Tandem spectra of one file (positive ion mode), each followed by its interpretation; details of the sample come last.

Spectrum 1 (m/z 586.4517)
85.1017 167 C6H13+
87.0451 64 C4H7O2+
89.0602 999 C4H9O2+
90.0641 22
97.1024 25
107.0712 32
117.0927 67
133.0860 572 C6H13O3+
155.1810 29
177.1121 220 C8H17O4+
239.1515 25
243.2355 64
287.2621 23
315.1957 101 C20H27O3+
316.1961 22
415.2607 25
566.1887 20
569.4370 84
Likely CCCCCCCCCCCOCCOCCOCCOCCOCCOCCOCCOCCOCCO or a close isomer (C29H60O10, [M+NH4]+). Likely class: Organooxygen compounds. Elutes at 323 s.
Structure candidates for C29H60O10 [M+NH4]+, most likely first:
- 70% CCCCCCCCCCCOCCOCCOCCOCCOCCOCCOCCOCCOCCO
- 30% other

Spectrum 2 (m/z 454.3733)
85.1018 198 C6H13+
89.0602 999 C4H9O2+
90.0644 50
99.1183 60
107.0713 28
133.0860 455 C6H13O3+
134.0905 41
177.1123 155 C8H17O4+
243.2356 62
283.1797 160
284.1809 21
287.2621 23
413.2732 83
437.3466 256
438.3492 84
C23H52NO7+; most likely C23H48O7 as [M+NH4]+. No structure assigned. Likely class: Organooxygen compounds. This scan alone may not settle the call. Elutes at 325 s.
Structure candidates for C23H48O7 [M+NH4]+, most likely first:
- 12% CCCCCCCCCCCOCCOCCOCCOCCOCCOCCO
- 10% CCCCCCCCCC(C)OCCOCCOCCOCCOCCOCCO (in silico)
- 3% CCCCCCC(CCCC)OCCOCCOCCOCCOCCOCCO
- 75% other

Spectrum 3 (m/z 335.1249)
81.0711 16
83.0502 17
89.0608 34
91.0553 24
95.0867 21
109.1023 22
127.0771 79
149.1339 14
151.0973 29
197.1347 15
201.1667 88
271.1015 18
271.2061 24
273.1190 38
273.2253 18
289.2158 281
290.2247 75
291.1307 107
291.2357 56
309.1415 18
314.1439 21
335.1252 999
The ion is C19H20NaO4+. Another ion of the same compound would help confirm this. Elutes at 324 s.

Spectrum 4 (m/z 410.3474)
85.1017 200 C6H13+
86.1055 20
89.0602 999
90.0638 27
107.0717 23
133.0860 497
149.0245 37
155.1804 22
161.8522 20
177.1147 99
195.1244 31
239.1529 225
240.1536 29
243.2343 27
256.9343 176
258.9312 85
274.9434 33
312.9976 35
343.2264 44
371.1616 172
393.3217 368 C21H45O6+ (loss of NH3)
394.3317 108
[M+NH4]+ of C21H44O6; a weak lead is 2-[2-[2-[2-(2-undecoxyethoxy)ethoxy]ethoxy]ethoxy]ethanol, CCCCCCCCCCCOCCOCCOCCOCCOCCO or something close to it. Likely class: Organooxygen compounds. Elutes at 326 s.
Structure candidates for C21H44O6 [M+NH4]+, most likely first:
- 64% 2-[2-[2-[2-(2-undecoxyethoxy)ethoxy]ethoxy]ethoxy]ethanol, CCCCCCCCCCCOCCOCCOCCOCCOCCO
- 5% CC(C)CCCCCCCCOCCOCCOCCOCCOCCO
- 31% other

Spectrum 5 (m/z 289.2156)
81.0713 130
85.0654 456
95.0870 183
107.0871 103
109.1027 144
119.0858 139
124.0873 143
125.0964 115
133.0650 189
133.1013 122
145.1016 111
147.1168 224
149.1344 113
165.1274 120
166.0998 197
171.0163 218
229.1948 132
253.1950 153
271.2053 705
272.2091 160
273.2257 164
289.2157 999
The ion is C19H29O2+. Elutes at 323 s.

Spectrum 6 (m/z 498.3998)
85.1018 201 C6H13+
87.0451 47 C4H7O2+
89.0602 999 C4H9O2+
90.0643 63
90.9781 48
97.1024 25
99.1177 23
101.0723 50
117.0923 50 C6H13O2+
133.0860 612 C6H13O3+
134.0902 26
177.1121 194 C8H17O4+
221.1403 41
239.1511 26
243.2319 104 C15H31O2+
287.2589 33
327.2005 110
481.3743 227 C25H53O8+ (loss of NH3)
482.3852 57
[M+NH4]+ of C25H52O8; a weak lead is CCCCCCCCCCCOCCOCCOCCOCCOCCOCCOCCO or something close to it. Likely class: Organooxygen compounds. Elutes at 324 s.
Structure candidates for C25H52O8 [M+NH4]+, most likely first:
- 56% CCCCCCCCCCCOCCOCCOCCOCCOCCOCCOCCO
- 44% other

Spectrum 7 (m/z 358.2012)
81.0710 34
91.0547 651 C7H7+
92.0588 38
95.0866 41 C7H11+
105.0338 367 C7H5O+
127.0769 77
149.0232 491 C8H5O3+
163.0752 999 C10H11O2+ (loss of C11H17NO2)
194.9738 228
200.9860 71
201.1664 72
205.0885 88
210.9709 34
212.9875 105
251.0364 241
269.0500 70
274.0518 451
275.0603 37
279.2355 75
289.2210 107
290.2221 38
303.1535 35
Tentative composition C21H28NO4+. Elutes at 322 s.

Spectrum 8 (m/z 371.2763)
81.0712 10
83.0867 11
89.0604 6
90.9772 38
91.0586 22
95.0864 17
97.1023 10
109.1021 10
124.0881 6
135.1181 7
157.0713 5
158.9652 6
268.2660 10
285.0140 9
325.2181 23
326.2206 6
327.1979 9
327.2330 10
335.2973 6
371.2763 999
The ion is C19H40NaO5+. Another ion of the same compound would help confirm this. Elutes at 325 s.

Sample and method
Acquired on: Q Exactive
Run type: blank
Title: MS Group 4 Person 4.1 through 4.4
